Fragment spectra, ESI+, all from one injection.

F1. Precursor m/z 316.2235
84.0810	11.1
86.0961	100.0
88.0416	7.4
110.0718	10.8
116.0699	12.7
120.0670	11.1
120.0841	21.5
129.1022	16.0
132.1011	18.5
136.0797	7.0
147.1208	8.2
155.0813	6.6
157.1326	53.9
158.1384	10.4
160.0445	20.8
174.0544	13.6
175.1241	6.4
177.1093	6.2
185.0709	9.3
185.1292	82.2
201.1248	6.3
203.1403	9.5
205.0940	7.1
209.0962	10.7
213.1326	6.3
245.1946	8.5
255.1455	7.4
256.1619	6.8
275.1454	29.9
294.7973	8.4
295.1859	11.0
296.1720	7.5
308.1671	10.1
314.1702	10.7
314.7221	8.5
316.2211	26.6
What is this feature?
Ion formula probably C15H30N3O4+. Elutes at 2.7 min.
Ranked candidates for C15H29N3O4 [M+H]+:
Leu-Ala-Leu, CC(C)CC(N)C(=O)NC(C)C(=O)NC(CC(C)C)C(=O)O, p=19%
Ala-Ile-Ile, CCC(C)C(NC(=O)C(NC(=O)C(C)N)C(C)CC)C(=O)O, p=6%
Ile-Ala-Ile, CCC(C)C(N)C(=O)NC(C)C(=O)NC(C(=O)O)C(C)CC, p=5%
Ile-Ala-Leu, CCC(C)C(N)C(=O)NC(C)C(=O)NC(CC(C)C)C(=O)O, p=4%
Ala-Leu-Leu, CC(C)CC(NC(=O)C(CC(C)C)NC(=O)C(C)N)C(=O)O, p=4%
something else, p=62%

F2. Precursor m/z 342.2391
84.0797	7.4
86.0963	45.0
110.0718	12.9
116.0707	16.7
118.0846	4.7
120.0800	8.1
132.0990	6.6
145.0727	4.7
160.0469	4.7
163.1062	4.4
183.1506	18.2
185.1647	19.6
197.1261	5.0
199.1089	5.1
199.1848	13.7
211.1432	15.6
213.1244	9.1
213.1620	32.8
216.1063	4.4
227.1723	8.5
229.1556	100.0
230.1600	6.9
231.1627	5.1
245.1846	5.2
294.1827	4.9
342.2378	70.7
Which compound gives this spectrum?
[M+H]+ of C17H31N3O4; a weak lead is diprotin A, CCC(C)C(N)C(=O)N1CCCC1C(=O)NC(C(=O)O)C(C)CC or something close to it. Likely class: Carboxylic acids and derivatives. Elutes at 2.7 min.
Ranked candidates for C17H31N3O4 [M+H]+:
diprotin A, CCC(C)C(N)C(=O)N1CCCC1C(=O)NC(C(=O)O)C(C)CC, p=15%
something else, p=85%

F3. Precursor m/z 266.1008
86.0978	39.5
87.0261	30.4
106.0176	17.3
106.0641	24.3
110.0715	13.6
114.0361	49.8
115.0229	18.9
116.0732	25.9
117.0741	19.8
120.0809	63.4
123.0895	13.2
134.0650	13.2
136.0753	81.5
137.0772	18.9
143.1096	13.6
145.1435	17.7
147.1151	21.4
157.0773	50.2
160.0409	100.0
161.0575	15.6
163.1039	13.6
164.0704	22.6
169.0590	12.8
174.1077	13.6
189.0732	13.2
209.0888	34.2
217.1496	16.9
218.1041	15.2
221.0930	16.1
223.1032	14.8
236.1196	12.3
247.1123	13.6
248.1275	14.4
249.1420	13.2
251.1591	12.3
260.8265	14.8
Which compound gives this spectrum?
Ion formula probably C11H17NNaO5+. This ion alone may not settle the call. Elutes at 2.7 min.

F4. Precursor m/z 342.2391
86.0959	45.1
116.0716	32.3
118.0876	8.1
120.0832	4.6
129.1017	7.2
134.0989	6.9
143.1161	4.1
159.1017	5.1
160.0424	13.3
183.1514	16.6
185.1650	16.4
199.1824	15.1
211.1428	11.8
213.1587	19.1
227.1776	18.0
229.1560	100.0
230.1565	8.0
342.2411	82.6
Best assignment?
[M+H]+ of C17H31N3O4; a weak lead is diprotin A, CCC(C)C(N)C(=O)N1CCCC1C(=O)NC(C(=O)O)C(C)CC or something close to it. Elutes at 2.7 min.
Ranked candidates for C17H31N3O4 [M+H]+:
diprotin A, CCC(C)C(N)C(=O)N1CCCC1C(=O)NC(C(=O)O)C(C)CC, p=15%
something else, p=85%

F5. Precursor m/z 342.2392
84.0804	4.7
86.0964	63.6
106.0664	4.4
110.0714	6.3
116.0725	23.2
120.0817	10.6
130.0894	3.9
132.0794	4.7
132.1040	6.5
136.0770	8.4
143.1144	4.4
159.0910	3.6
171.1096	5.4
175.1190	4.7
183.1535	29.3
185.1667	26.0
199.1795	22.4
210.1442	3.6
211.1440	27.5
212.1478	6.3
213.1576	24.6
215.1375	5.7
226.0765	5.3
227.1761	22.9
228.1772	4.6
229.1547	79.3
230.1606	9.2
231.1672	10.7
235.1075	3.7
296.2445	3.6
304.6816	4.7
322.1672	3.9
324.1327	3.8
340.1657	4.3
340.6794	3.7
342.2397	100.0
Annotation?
[M+H]+ of C17H31N3O4; a weak lead is diprotin A, CCC(C)C(N)C(=O)N1CCCC1C(=O)NC(C(=O)O)C(C)CC or something close to it. Likely class: Carboxylic acids and derivatives. Elutes at 2.8 min.
Ranked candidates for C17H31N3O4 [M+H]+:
diprotin A, CCC(C)C(N)C(=O)N1CCCC1C(=O)NC(C(=O)O)C(C)CC, p=15%
something else, p=85%

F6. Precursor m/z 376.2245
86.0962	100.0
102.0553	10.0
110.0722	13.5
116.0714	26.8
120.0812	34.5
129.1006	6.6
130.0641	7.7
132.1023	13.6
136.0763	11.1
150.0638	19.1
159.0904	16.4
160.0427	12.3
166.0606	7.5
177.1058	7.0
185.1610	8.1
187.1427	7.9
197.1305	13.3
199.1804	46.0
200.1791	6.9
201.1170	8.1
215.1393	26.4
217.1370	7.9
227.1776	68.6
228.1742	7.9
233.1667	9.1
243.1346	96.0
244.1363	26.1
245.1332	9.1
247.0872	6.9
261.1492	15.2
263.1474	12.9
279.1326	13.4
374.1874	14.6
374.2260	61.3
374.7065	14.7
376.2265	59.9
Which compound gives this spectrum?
[M+H]+ of C20H29N3O4; a weak lead is Leu-Phe-Pro, CC(C)CC(N)C(=O)NC(Cc1ccccc1)C(=O)N1CCCC1C(=O)O or something close to it. A better scan would help confirm this. Elutes at 2.8 min.

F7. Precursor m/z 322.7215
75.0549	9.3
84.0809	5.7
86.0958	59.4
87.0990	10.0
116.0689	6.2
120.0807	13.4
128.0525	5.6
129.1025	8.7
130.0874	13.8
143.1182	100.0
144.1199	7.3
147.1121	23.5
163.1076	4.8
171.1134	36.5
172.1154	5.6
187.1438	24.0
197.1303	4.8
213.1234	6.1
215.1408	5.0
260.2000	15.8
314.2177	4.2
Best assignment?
Small ions: 116.0689 C5H10NO2+, 86.0958 C5H12N+, 75.0549 C2H7N2O+. Possible markers: 86.0958 (leucine or isoleucine immonium). Elutes at 2.8 min.

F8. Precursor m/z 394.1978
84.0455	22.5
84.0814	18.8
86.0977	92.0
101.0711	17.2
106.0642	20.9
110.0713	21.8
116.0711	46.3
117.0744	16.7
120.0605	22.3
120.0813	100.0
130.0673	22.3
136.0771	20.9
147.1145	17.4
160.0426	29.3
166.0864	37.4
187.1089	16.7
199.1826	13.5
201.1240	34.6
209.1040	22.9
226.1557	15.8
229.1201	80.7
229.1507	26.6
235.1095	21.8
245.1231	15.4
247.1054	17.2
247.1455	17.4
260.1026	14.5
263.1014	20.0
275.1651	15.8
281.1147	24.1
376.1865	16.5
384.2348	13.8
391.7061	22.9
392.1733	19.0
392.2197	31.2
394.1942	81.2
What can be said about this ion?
Losses from the precursor: H2O to 376.1865. Ion C19H28N3O6+, likely [M+H]+ of C19H27N3O6; structure open. Elutes at 2.8 min.
Ranked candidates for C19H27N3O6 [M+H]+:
Leu-Asp-Phe, CC(C)CC(N)C(=O)NC(CC(=O)O)C(=O)NC(Cc1ccccc1)C(=O)O, p=22%
Asp-Leu-Phe, CC(C)CC(NC(=O)C(N)CC(=O)O)C(=O)NC(Cc1ccccc1)C(=O)O, p=14%
Asp-Ile-Phe, CCC(C)C(NC(=O)C(N)CC(=O)O)C(=O)NC(Cc1ccccc1)C(=O)O, p=3%
something else, p=61%

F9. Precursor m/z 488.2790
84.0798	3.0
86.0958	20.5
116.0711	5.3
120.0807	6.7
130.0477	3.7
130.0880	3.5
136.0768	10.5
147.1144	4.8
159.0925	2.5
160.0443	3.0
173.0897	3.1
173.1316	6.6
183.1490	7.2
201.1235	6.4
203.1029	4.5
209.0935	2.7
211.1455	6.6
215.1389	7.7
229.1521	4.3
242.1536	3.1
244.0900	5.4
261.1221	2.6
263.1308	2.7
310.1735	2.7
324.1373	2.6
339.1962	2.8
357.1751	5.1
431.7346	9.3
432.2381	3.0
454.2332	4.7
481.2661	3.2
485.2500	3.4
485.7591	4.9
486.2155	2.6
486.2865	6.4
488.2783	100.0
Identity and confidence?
Small ions: 116.0711 C5H10NO2+, 86.0958 C5H12N+, 84.0798 C5H10N+. Possible markers: 86.0958 (leucine or isoleucine immonium). Elutes at 2.8 min.

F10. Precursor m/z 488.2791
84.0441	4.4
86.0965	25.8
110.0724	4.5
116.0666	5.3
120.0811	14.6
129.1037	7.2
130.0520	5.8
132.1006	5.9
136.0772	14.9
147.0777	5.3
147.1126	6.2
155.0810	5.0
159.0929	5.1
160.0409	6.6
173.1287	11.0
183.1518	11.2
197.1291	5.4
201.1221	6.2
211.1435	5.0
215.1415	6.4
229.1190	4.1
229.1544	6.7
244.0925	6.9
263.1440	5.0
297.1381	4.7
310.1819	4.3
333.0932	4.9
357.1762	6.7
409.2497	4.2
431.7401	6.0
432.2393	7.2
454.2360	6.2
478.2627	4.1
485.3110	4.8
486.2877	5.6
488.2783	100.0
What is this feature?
Small ions: 129.1037 C6H13N2O+, 120.0811 C8H10N+, 86.0965 C5H12N+. Possible markers: 120.0811 (phenylalanine immonium), 86.0965 (leucine or isoleucine immonium). Elutes at 2.9 min.

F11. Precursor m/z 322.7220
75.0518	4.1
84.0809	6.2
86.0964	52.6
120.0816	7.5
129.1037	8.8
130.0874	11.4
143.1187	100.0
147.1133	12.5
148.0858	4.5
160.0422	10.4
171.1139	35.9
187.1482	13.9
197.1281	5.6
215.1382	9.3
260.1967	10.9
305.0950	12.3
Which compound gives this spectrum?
Small ions: 86.0964 C5H12N+, 84.0809 C5H10N+. Possible markers: 86.0964 (leucine or isoleucine immonium). Elutes at 2.9 min.

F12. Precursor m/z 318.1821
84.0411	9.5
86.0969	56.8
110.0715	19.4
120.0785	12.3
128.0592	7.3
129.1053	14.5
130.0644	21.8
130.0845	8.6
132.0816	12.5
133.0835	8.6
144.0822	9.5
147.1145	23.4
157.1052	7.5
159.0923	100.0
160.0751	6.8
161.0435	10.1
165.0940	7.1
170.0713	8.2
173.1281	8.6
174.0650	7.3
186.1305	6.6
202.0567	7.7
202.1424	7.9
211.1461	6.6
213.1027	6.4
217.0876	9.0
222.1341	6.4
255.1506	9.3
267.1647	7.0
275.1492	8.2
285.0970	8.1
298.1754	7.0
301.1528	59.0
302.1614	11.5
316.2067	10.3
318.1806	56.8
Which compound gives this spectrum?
Ion C17H24N3O3+, likely [M+H]+ of C17H23N3O3; structure open. Elutes at 2.9 min.
Ranked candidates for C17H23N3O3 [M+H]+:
tryptophylisoleucine, CCC(C)C(NC(=O)C(N)Cc1c[nH]c2ccccc12)C(=O)O, p=30%
CC(C)CC(NC(=O)C(N)Cc1c[nH]c2ccccc12)C(=O)O, p=17%
something else, p=53%

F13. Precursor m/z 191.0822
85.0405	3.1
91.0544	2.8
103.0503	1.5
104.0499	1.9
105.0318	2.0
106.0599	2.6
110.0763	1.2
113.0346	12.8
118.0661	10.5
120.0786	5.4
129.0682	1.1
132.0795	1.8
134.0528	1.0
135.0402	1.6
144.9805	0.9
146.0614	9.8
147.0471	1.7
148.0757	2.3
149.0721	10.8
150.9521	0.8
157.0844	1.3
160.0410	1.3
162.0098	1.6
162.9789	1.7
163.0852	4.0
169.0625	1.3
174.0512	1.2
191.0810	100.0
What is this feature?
Losses from the precursor: C2H2O to 149.0721, HNCO to 148.0757, CH3NO to 146.0614, C6H6 to 113.0346. Ion C10H11N2O2+, likely [M+H]+ of C10H10N2O2; structure open. Elutes at 2.9 min.

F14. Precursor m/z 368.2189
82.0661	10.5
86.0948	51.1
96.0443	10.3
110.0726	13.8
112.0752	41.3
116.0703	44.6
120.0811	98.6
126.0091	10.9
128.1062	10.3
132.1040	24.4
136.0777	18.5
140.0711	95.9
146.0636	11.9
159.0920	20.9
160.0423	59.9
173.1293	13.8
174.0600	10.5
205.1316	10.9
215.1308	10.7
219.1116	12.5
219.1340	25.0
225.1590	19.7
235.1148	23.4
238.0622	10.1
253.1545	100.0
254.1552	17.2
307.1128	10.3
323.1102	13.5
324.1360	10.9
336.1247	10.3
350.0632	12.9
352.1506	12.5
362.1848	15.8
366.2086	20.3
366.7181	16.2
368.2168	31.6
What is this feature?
Ion C18H30N3O5+, likely [M+H]+ of C18H29N3O5; structure open. Elutes at 2.9 min.

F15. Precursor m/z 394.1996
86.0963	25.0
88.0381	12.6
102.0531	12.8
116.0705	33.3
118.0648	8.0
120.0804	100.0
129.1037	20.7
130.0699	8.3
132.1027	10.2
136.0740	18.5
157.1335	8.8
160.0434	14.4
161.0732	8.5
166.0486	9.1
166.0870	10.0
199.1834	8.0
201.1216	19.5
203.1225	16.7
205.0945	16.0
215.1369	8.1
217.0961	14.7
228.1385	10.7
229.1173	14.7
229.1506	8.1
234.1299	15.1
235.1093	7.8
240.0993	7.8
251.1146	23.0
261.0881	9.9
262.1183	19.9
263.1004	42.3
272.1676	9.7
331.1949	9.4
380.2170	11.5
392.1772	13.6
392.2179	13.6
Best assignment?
Ion C19H28N3O6+, likely [M+H]+ of C19H27N3O6; structure open. A better scan would help confirm this. Elutes at 2.9 min.
Ranked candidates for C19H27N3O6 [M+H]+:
Ile-Asp-Phe, CCC(C)C(N)C(=O)NC(CC(=O)O)C(=O)NC(Cc1ccccc1)C(=O)O, p=5%
Leu-Asp-Phe, CC(C)CC(N)C(=O)NC(CC(=O)O)C(=O)NC(Cc1ccccc1)C(=O)O, p=5%
something else, p=90%

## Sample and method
Species: Mus musculus
MS platform: maXis
Extract: ethanol-water (9:1)
Strain: C57Bl/6
Treatment: high-fat diet
Health: NASH, obesity, HCC, no IgA, ABX
Antibiotics: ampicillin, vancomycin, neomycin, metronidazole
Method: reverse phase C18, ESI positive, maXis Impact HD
Genotype: Iga knockout
Time: 11 months
Material: feces
Title: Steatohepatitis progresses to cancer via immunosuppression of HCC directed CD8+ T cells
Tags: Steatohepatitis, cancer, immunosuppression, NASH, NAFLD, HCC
